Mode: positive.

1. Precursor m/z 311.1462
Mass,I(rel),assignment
90.0564,0.834,
123.0412,0.442,C5H8NaO2+ loss of C9H16O4
161.0960,0.442,C11H13O+ loss of C3H11NaO5
181.0834,1.000,C8H14NaO3+ loss of C6H10O3
237.1124,0.790,C13H17O4+ loss of CH7NaO2
309.1648,0.674,
311.1422,0.470,
Best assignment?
Tentative composition C14H24NaO6+. Confidence 0.71. RT = 668 s

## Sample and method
Source: Homo sapiens
Mass spectrometer: maXis
Preparation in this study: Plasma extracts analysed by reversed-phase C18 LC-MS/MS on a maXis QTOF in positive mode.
Material: blood plasma
Method: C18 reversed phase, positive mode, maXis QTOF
Dataset: ONR - Human-Plasma - QTOF
Keywords: human, plasma
